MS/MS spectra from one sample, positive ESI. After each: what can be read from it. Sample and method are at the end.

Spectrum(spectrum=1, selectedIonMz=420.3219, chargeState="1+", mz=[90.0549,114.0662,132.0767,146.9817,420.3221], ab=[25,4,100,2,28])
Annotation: Formula candidates: C24H42N3O3+, score 0.80. Top candidate: [M+H]+ of C24H41N3O3. Assuming C24H42N3O3+: assigned ions: 132.0767 C4H10N3O2+, 90.0549 C3H8NO2+. Retention 6.5 min.

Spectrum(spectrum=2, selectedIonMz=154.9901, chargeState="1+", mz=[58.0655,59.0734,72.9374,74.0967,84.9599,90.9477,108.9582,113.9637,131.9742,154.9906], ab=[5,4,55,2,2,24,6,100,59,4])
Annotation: Reads as inorganic or metal-containing ion. Retention 6.6 min.

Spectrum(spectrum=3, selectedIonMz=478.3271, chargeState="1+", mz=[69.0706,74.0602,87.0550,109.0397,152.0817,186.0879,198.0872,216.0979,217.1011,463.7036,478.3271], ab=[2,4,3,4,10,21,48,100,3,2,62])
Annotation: Formula candidates: C26H44N3O5+, score 0.51. Top candidate: [M+H]+ of C26H43N3O5. Assuming C26H44N3O5+: fragments: 216.0979 C8H14N3O4+, 198.0872 C8H12N3O3+, 186.0879 C7H12N3O3+, 152.0817 C7H10N3O+, 109.0397 C5H5N2O+, 74.0602 C3H8NO+. Retention 6.6 min.

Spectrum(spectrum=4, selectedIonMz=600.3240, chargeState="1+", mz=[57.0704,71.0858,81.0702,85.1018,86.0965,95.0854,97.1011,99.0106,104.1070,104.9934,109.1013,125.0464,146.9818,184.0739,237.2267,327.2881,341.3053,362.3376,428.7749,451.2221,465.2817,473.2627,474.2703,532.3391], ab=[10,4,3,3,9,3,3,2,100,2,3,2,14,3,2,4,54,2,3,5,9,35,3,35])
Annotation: Low-mass fragments fit 104.1070 C5H14NO+, 86.0965 C5H12N+, 57.0704 C4H9+. Retention 6.6 min.

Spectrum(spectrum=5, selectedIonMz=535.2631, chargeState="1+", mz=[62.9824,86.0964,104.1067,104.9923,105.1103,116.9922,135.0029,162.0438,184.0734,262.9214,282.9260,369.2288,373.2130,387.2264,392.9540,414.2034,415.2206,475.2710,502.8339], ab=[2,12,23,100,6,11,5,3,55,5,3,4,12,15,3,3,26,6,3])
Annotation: Low-mass fragments fit 104.1067 C5H14NO+, 86.0964 C5H12N+. Retention 6.6 min.

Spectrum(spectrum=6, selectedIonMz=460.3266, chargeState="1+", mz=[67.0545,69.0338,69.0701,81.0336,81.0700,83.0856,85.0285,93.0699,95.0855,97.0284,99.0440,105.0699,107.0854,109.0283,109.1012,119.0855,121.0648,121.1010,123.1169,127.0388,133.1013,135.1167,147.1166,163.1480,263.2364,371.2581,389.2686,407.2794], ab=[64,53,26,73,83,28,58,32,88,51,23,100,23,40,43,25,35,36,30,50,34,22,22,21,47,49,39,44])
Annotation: A weak lead: FA 18:2 ester of glucose, C24H42O7, [M+NH4]+. Retention 6.6 min.
Fragment ions: 67.0545 = C5H7+; 69.0338 = C4H5O+; 69.0701 = C5H9+; 81.0336 = C5H5O+; 81.0700 = C6H9+; 83.0856 = C6H11+; 85.0285 = C4H5O2+; 93.0699 = C7H9+; 95.0855 = C7H11+; 97.0284 = C5H5O2+; 99.0440 = C5H7O2+; 105.0699 = C8H9+; 107.0854 = C8H11+; 109.0283 = C6H5O2+; 109.1012 = C8H13+; 119.0855 = C9H11+; 121.0648 = C8H9O+; 121.1010 = C9H13+; 123.1169 = C9H15+; 127.0388 = C6H7O3+; 133.1013 = C10H13+; 135.1167 = C10H15+; 147.1166 = C11H15+; 163.1480 = C12H19+; 263.2364 = C18H31O+; 371.2581 = C24H35O3+ (H11NO4 lost); 389.2686 = C24H37O4+ (H9NO3 lost); 407.2794 = C24H39O5+ (2 H2O + NH3 lost)

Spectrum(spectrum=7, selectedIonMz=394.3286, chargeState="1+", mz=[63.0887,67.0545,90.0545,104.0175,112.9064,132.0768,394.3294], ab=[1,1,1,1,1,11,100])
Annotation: Ion formula C22H45NNaO3+; adduct and structure open. This ion alone may not settle the call. Retention 6.6 min.

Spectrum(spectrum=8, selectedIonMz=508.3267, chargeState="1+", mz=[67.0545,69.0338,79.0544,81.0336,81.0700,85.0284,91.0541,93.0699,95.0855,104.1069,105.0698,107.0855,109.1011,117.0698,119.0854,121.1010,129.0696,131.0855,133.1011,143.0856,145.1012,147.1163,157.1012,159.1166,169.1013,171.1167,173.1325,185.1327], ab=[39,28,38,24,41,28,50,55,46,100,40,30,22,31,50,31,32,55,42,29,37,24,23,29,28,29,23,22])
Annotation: Tentative composition C28H46NO7+. Retention 6.6 min.
Fragment ions: 67.0545 = C5H7+; 69.0338 = C4H5O+; 79.0544 = C6H7+; 81.0336 = C5H5O+; 81.0700 = C6H9+; 85.0284 = C4H5O2+; 91.0541 = C7H7+; 93.0699 = C7H9+; 95.0855 = C7H11+; 104.1069 = C5H14NO+; 105.0698 = C8H9+; 107.0855 = C8H11+; 109.1011 = C8H13+; 117.0698 = C9H9+; 119.0854 = C9H11+; 121.1010 = C9H13+; 129.0696 = C10H9+; 131.0855 = C10H11+; 133.1011 = C10H13+; 143.0856 = C11H11+; 145.1012 = C11H13+; 147.1163 = C11H15+; 157.1012 = C12H13+; 159.1166 = C12H15+; 169.1013 = C13H13+; 171.1167 = C13H15+; 173.1325 = C13H17+; 185.1327 = C14H17+

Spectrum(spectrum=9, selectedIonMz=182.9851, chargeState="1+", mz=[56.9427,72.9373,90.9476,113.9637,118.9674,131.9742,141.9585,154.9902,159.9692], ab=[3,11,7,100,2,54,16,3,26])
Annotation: Reads as inorganic or metal-containing ion. Retention 6.6 min.

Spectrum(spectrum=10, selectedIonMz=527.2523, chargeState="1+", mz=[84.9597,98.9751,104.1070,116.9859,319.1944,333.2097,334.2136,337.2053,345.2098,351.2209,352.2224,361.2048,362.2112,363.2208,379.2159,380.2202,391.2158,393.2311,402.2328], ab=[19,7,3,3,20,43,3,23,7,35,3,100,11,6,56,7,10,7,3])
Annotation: Precursor loses C6H8O6 to 351.2209. Formula candidates: C24H39N4O7S+, score 0.08. Retention 6.7 min.

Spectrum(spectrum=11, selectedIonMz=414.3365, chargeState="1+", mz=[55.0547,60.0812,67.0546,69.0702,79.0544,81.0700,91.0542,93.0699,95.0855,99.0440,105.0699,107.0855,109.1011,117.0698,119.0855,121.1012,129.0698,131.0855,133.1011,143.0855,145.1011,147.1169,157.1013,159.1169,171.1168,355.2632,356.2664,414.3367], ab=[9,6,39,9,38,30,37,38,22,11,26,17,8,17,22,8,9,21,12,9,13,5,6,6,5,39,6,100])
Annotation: Likely the lipid FA 22:6 ester of choline (C27H44NO2, [M]+). Retention 6.7 min.
Fragment ions: 55.0547 = C4H7+; 60.0812 = C3H10N+; 67.0546 = C5H7+; 69.0702 = C5H9+; 79.0544 = C6H7+; 81.0700 = C6H9+; 91.0542 = C7H7+; 93.0699 = C7H9+; 95.0855 = C7H11+; 99.0440 = C5H7O2+; 105.0699 = C8H9+; 107.0855 = C8H11+; 109.1011 = C8H13+; 117.0698 = C9H9+; 119.0855 = C9H11+; 121.1012 = C9H13+; 129.0698 = C10H9+; 131.0855 = C10H11+; 133.1011 = C10H13+; 143.0855 = C11H11+; 145.1011 = C11H13+; 147.1169 = C11H15+; 157.1013 = C12H13+; 159.1169 = C12H15+; 171.1168 = C13H15+; 355.2632 = C24H35O2+ (C3H9N lost); 414.3367 = C27H44NO2+ precursor

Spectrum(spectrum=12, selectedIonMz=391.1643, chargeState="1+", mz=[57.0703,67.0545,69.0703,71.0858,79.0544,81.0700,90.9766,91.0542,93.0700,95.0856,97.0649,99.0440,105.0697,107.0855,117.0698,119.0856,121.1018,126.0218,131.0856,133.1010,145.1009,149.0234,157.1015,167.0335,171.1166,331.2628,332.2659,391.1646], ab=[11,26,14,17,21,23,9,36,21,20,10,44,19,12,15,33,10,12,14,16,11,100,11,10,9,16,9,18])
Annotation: Low-mass fragments fit 171.1166 C13H15+, 157.1015 C12H13+, 145.1009 C11H13+, 133.1010 C10H13+, 131.0856 C10H11+, 121.1018 C9H13+, 119.0856 C9H11+, 117.0698 C9H9+, 107.0855 C8H11+, 105.0697 C8H9+, 99.0440 C5H7O2+, 97.0649 C6H9O+, 95.0856 C7H11+, 93.0700 C7H9+, 91.0542 C7H7+, 81.0700 C6H9+, 79.0544 C6H7+, 71.0858 C5H11+, 69.0703 C5H9+, 67.0545 C5H7+, 57.0703 C4H9+. Formula candidates: C23H23N2O4+, score 0.23. Retention 6.7 min.

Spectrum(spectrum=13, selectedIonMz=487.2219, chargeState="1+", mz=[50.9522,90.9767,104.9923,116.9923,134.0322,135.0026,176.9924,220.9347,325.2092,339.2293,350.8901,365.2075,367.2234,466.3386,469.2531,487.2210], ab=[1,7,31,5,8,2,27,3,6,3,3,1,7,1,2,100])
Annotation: Tentative composition C22H41KO7P+. This ion alone may not settle the call. Retention 6.7 min.

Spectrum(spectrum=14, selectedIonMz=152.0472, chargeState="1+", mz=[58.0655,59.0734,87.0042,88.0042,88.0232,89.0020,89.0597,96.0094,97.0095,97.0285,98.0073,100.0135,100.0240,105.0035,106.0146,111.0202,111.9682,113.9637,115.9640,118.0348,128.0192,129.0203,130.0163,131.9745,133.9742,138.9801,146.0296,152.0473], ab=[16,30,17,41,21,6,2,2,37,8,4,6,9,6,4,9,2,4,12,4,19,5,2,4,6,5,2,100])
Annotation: Low-mass fragments fit 97.0285 C5H5O2+, 58.0655 C3H8N+. Retention 6.7 min.

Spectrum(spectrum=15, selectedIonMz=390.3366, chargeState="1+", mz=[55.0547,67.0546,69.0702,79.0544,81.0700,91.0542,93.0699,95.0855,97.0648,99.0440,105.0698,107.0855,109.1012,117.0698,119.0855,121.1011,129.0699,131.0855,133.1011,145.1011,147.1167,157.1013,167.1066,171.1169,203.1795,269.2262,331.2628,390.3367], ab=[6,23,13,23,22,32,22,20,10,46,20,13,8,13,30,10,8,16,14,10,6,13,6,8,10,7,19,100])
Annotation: Likely the lipid FA 20:4 ester of choline (C25H44NO2, [M]+). Retention 6.7 min.
Fragment ions: 55.0547 = C4H7+; 67.0546 = C5H7+; 69.0702 = C5H9+; 79.0544 = C6H7+; 81.0700 = C6H9+; 91.0542 = C7H7+; 93.0699 = C7H9+; 95.0855 = C7H11+; 97.0648 = C6H9O+; 99.0440 = C5H7O2+; 105.0698 = C8H9+; 107.0855 = C8H11+; 109.1012 = C8H13+; 117.0698 = C9H9+; 119.0855 = C9H11+; 121.1011 = C9H13+; 129.0699 = C10H9+; 131.0855 = C10H11+; 133.1011 = C10H13+; 145.1011 = C11H13+; 147.1167 = C11H15+; 157.1013 = C12H13+; 167.1066 = C10H15O2+; 171.1169 = C13H15+; 203.1795 = C15H23+; 331.2628 = C22H35O2+ (C3H9N lost); 390.3367 = C25H44NO2+ precursor

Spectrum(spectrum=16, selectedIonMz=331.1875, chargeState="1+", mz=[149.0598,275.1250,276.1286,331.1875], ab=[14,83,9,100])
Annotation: Tentative composition C18H28NaO4+. This scan alone may not settle the call. Retention 6.7 min.
Fragment ions: 149.0598 = C9H9O2+; 275.1250 = C14H20NaO4+ (C4H8 lost); 331.1875 = C18H28NaO4+ precursor

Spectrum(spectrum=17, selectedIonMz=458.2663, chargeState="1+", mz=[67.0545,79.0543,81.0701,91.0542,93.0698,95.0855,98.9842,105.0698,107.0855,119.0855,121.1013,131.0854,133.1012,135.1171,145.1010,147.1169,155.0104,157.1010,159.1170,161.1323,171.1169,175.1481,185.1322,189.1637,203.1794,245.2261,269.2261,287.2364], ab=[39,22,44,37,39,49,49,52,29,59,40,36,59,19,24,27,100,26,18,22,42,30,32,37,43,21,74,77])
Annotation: Formula candidates: C23H41NO6P+, score 0.80. Top candidate: [M+H]+ of C23H40NO6P. Assuming C23H41NO6P+: fragments: 287.2364 C20H31O+, 269.2261 C20H29+, 245.2261 C18H29+, 203.1794 C15H23+, 189.1637 C14H21+, 185.1322 C14H17+, 175.1481 C13H19+, 171.1169 C13H15+, 161.1323 C12H17+, 159.1170 C12H15+, 157.1010 C12H13+, 155.0104 C3H8O5P+, 147.1169 C11H15+, 145.1010 C11H13+, 135.1171 C10H15+, 133.1012 C10H13+, 131.0854 C10H11+, 121.1013 C9H13+, 119.0855 C9H11+, 107.0855 C8H11+, 105.0698 C8H9+, 98.9842 H4O4P+, 95.0855 C7H11+, 93.0698 C7H9+, 91.0542 C7H7+, 81.0701 C6H9+, 79.0543 C6H7+, 67.0545 C5H7+. Retention 6.7 min.

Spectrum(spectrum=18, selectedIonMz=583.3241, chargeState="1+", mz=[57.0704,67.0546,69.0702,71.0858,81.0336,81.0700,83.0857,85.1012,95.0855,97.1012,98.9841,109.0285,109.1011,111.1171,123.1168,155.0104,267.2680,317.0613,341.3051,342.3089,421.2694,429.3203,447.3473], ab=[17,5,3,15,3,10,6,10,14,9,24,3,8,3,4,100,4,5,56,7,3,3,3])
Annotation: Likely the lipid LPI 18:0 (C27H53O12P, [M+H-H2O]+). Retention 6.7 min.
Fragment ions: 57.0704 = C4H9+; 67.0546 = C5H7+; 71.0858 = C5H11+; 81.0700 = C6H9+; 83.0857 = C6H11+; 85.1012 = C6H13+; 95.0855 = C7H11+; 97.1012 = C7H13+; 98.9841 = H4O4P+; 109.1011 = C8H13+; 123.1168 = C9H15+; 155.0104 = C3H8O5P+; 341.3051 = C21H41O3+

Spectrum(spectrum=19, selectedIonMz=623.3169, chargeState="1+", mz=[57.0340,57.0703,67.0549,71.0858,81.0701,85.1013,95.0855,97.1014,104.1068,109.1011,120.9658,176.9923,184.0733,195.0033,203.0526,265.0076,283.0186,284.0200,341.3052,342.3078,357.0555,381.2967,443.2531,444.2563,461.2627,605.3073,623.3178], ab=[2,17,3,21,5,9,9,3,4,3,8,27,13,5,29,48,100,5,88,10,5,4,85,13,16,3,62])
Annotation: Likely the lipid LPI 18:0 (C27H53O12P, [M+Na]+). Retention 6.7 min.
Fragment ions: 57.0703 = C4H9+; 71.0858 = C5H11+; 81.0701 = C6H9+; 85.1013 = C6H13+; 95.0855 = C7H11+; 176.9923 = C3H7NaO5P+; 184.0733 = C9H12O4+•; 195.0033 = C3H9NaO6P+; 203.0526 = C6H12NaO6+; 265.0076 = C6H11NaO8P+; 283.0186 = C6H13NaO9P+; 341.3052 = C21H41O3+; 357.0555 = C9H19NaO11P+; 381.2967 = C21H42NaO4+; 443.2531 = C21H41NaO6P+; 461.2627 = C21H43NaO7P+; 623.3178 = C27H53NaO12P+ precursor
